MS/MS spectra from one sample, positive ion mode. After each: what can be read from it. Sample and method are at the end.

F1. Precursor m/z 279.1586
149.023 [1.00][C8H5O3+] 163.013 [0.01] 191.018 [0.01] 211.911 [0.03] 220.919 [0.02] 229.924 [0.31] 239.902 [0.05] 239.922 [0.11] 249.903 [0.03] 279.154 [0.02]
Annotation: Tentatively Dibutyl phthalate, CCCCOC(=O)c1ccccc1C(=O)OCCCC or a related isomer (C16H22O4, [M+H]+). Retention 13.7 min.
Candidates for C16H22O4 [M+H]+, with the chance of each: Dibutyl phthalate, CCCCOC(=O)c1ccccc1C(=O)OCCCC (0.35); not listed (0.65)

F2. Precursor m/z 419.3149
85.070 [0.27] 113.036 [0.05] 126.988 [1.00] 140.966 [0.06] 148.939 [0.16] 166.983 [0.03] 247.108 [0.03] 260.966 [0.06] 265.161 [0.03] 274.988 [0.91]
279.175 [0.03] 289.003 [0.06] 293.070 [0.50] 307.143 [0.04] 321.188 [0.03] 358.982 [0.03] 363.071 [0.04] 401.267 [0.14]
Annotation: The ion is C26H43O4+. A better scan would help confirm this. Much of the strong signal is not assigned to this ion. Retention 13.1 min.

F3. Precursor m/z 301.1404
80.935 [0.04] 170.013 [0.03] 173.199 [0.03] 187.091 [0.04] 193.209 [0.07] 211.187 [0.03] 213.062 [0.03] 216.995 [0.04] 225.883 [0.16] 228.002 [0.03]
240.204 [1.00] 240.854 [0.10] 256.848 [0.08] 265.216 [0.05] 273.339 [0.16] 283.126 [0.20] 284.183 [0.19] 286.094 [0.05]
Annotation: The ion is C16H22NaO4+. This ion alone may not settle the call. Much of the strong signal is not assigned to this ion. Retention 13.2 min.

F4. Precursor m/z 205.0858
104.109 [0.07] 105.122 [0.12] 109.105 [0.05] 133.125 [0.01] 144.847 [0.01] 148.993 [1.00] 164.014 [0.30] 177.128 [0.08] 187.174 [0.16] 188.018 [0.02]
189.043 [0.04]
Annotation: Ion formula probably C12H13O3+. A better scan would help confirm this. Much of the strong signal is not assigned to this ion. Retention 13.4 min.

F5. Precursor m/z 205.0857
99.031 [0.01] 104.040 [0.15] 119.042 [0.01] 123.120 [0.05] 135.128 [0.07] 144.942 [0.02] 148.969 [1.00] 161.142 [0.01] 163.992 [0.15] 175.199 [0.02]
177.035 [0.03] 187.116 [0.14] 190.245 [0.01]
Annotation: Ion formula probably C12H13O3+. A better scan would help confirm this. Much of the strong signal is not assigned to this ion. Retention 14.0 min.

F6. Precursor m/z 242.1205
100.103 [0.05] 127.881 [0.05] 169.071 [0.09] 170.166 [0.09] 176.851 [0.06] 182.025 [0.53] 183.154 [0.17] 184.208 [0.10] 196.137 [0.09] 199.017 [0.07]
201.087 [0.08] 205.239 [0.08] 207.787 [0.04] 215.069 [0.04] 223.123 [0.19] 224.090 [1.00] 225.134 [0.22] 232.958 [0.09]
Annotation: Ion formula probably C12H20NO2S+. A better scan would help confirm this. Much of the strong signal is not assigned to this ion. Retention 13.6 min.

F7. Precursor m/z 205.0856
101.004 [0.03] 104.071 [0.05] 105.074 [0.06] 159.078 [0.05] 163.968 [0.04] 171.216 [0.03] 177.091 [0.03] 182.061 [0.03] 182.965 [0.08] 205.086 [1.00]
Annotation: Ion formula probably C12H13O3+. A better scan would help confirm this. Retention 13.5 min.

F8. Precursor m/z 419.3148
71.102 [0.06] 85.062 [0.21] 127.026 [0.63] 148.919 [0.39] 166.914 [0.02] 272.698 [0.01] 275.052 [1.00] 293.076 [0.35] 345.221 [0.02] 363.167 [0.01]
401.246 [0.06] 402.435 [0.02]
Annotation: The ion is C26H43O4+. A better scan would help confirm this. Much of the strong signal is not assigned to this ion. Retention 13.8 min.

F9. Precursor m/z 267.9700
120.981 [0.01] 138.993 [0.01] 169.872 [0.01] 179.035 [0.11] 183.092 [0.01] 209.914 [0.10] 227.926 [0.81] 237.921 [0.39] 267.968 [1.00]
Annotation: Likely inorganic or metal-containing ion. Retention 13.5 min.

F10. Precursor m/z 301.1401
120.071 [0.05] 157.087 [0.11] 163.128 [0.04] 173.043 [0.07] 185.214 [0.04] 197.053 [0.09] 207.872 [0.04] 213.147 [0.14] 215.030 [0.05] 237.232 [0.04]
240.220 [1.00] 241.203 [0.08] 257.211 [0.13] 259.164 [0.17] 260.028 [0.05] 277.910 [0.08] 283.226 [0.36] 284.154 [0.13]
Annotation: Ion formula probably C16H22NaO4+. Much of the strong signal is not assigned to this ion. Retention 13.7 min.

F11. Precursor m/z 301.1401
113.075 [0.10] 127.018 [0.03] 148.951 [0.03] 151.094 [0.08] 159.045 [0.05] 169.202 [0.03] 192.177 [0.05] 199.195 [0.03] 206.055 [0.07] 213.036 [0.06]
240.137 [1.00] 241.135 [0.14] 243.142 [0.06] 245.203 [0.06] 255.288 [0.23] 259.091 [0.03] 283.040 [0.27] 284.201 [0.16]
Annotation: The ion is C16H22NaO4+. This ion alone may not settle the call. Retention 13.5 min.

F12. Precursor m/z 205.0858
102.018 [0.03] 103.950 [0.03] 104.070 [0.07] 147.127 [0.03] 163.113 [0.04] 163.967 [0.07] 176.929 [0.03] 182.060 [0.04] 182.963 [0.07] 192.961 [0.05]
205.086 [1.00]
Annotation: The ion is C12H13O3+. A better scan would help confirm this. Retention 13.4 min.

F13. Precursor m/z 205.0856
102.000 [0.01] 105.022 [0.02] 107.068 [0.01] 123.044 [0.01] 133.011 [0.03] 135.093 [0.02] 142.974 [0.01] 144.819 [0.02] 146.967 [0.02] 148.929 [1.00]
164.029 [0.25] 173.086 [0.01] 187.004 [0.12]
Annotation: The ion is C12H13O3+. A better scan would help confirm this. Much of the strong signal is not assigned to this ion. Retention 13.5 min.

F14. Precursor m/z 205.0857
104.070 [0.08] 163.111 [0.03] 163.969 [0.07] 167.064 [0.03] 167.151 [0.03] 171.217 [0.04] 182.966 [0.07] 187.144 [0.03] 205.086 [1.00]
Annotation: Ion formula probably C12H13O3+. A better scan would help confirm this. Retention 13.2 min.

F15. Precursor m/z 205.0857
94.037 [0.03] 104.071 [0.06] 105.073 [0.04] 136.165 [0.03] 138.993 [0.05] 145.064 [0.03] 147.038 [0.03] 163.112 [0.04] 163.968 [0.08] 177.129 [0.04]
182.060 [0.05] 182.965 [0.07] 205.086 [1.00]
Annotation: Ion formula probably C12H13O3+. A better scan would help confirm this. Retention 14.0 min.

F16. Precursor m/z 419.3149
95.085 [0.04] 109.101 [0.05][C8H13+] 120.983 [0.02] 123.042 [0.03] 123.080 [0.03] 137.057 [0.03] 138.993 [0.08] 149.023 [1.00][C8H5O3+] 167.033 [0.04] 179.910 [0.02]
197.080 [0.03] 284.814 [0.02] 307.259 [0.03] 321.276 [0.02] 345.153 [0.02] 358.120 [0.02] 380.077 [0.04] 419.315 [0.14][C26H43O4+ precursor]
Annotation: C26H43O4+; most likely C26H42O4 as [M+H]+. No structure assigned. Class: Benzene and substituted derivatives. Retention 13.1 min.
Candidates for C26H42O4 [M+H]+, with the chance of each: Diisononyl phthalate, CC(C)CCCCCCOC(=O)c1ccccc1C(=O)OCCCCCCC(C)C (0.09); Octyl decyl phthalate, CCCCCCCCCCOC(=O)c1ccccc1C(=O)OCCCCCCCC (0.06); Dinonyl phthalate, CCCCCCCCCOC(=O)c1ccccc1C(=O)OCCCCCCCCC (0.05); bis(2-ethylheptyl) benzene-1,2-dicarboxylate, CCCCCC(CC)COC(=O)c1ccccc1C(=O)OCC(CC)CCCCC (0.04); not listed (0.76)

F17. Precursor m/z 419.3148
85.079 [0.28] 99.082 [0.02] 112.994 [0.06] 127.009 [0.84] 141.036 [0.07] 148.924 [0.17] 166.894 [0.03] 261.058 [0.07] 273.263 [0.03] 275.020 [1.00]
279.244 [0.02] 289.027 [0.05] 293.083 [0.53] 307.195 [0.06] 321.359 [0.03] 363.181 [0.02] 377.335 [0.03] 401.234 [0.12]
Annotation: The ion is C26H43O4+. A better scan would help confirm this. Much of the strong signal is not assigned to this ion. Retention 13.3 min.

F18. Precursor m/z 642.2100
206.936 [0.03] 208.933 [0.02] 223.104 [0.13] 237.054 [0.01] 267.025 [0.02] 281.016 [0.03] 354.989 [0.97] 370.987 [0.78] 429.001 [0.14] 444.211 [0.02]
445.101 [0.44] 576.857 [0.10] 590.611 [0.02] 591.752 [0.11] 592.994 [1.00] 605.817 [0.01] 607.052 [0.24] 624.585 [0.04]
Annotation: Likely siloxane background ion. A better scan would help confirm this. Retention 13.1 min.

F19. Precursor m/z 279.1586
134.173 [0.01] 149.023 [1.00][C8H5O3+] 155.185 [0.01] 191.018 [0.01] 211.912 [0.03] 217.830 [0.01] 229.924 [0.33] 239.902 [0.06] 239.922 [0.13] 249.903 [0.03]
279.155 [0.02]
Annotation: Tentatively Dibutyl phthalate, CCCCOC(=O)c1ccccc1C(=O)OCCCC or a related isomer (C16H22O4, [M+H]+). Retention 13.3 min.
Candidates for C16H22O4 [M+H]+, with the chance of each: Dibutyl phthalate, CCCCOC(=O)c1ccccc1C(=O)OCCCC (0.35); not listed (0.65)

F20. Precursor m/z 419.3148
95.085 [0.02] 120.982 [0.01] 123.041 [0.02] 123.117 [0.02] 138.993 [0.05] 149.023 [1.00][C8H5O3+] 166.213 [0.01] 167.034 [0.02] 172.116 [0.02] 197.078 [0.02]
318.851 [0.02] 319.884 [0.01] 380.078 [0.02] 381.942 [0.02] 419.315 [0.08][C26H43O4+ precursor]
Annotation: C26H43O4+; most likely C26H42O4 as [M+H]+. No structure assigned. Class: Benzene and substituted derivatives. Retention 13.3 min.
Candidates for C26H42O4 [M+H]+, with the chance of each: Diisononyl phthalate, CC(C)CCCCCCOC(=O)c1ccccc1C(=O)OCCCCCCC(C)C (0.13); CCCCC(C)COC(=O)c1ccccc1C(=O)OCCC(C)CC(C)CCCC (0.09); Dinonyl phthalate, CCCCCCCCCOC(=O)c1ccccc1C(=O)OCCCCCCCCC (0.07); Octyl decyl phthalate, CCCCCCCCCCOC(=O)c1ccccc1C(=O)OCCCCCCCC (0.06); 2-O-butan-2-yl 1-O-tetradecyl benzene-1,2-dicarboxylate, CCCCCCCCCCCCCCOC(=O)c1ccccc1C(=O)OC(C)CC (0.06); not listed (0.59)

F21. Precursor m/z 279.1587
106.134 [0.01] 149.023 [1.00][C8H5O3+] 175.027 [0.01] 191.018 [0.02] 211.914 [0.03] 229.924 [0.32] 238.930 [0.01] 239.902 [0.04] 239.922 [0.13] 249.904 [0.03]
Annotation: Tentatively Dibutyl phthalate, CCCCOC(=O)c1ccccc1C(=O)OCCCC or a related isomer (C16H22O4, [M+H]+). Retention 13.1 min.
Candidates for C16H22O4 [M+H]+, with the chance of each: Dibutyl phthalate, CCCCOC(=O)c1ccccc1C(=O)OCCCC (0.35); not listed (0.65)

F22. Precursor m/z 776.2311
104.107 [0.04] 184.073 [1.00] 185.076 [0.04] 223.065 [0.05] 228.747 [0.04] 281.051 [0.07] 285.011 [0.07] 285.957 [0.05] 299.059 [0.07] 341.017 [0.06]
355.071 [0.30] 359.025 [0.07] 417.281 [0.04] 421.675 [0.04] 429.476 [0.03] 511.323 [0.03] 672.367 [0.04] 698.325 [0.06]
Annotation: Likely siloxane background ion. Retention 13.9 min.

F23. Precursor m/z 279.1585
121.100 [0.01] 149.023 [1.00][C8H5O3+] 160.206 [0.01] 161.046 [0.01] 167.216 [0.01] 211.914 [0.02] 229.924 [0.23] 239.902 [0.05] 239.922 [0.10] 249.903 [0.02]
Annotation: C16H23O4+; most likely C16H22O4 as [M+H]+. No structure assigned. Class: Benzene and substituted derivatives. A better scan would help confirm this. Retention 13.8 min.
Candidates for C16H22O4 [M+H]+, with the chance of each: Dibutyl phthalate, CCCCOC(=O)c1ccccc1C(=O)OCCCC (0.25); Diisobutyl phthalate, CC(C)COC(=O)c1ccccc1C(=O)OCC(C)C (0.07); Octyl hydrogen phthalate, CCCCCCCCOC(=O)c1ccccc1C(=O)O (0.06); not listed (0.62)

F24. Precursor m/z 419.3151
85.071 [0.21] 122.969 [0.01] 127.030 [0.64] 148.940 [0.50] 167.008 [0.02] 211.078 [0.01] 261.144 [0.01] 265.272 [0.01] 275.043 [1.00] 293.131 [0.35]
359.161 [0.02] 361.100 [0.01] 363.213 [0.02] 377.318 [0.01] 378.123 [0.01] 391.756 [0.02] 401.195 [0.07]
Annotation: The ion is C26H43O4+. A better scan would help confirm this. Much of the strong signal is not assigned to this ion. Retention 14.0 min.

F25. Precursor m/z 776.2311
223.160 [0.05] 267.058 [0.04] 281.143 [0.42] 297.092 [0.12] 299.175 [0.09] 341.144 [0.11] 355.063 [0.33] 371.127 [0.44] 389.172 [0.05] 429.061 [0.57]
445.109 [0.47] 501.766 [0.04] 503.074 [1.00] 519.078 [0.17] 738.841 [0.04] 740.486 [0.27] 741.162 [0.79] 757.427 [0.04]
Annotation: Likely siloxane background ion. A better scan would help confirm this. Retention 13.7 min.

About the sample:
Instrument: LTQ Velos ETD
Sample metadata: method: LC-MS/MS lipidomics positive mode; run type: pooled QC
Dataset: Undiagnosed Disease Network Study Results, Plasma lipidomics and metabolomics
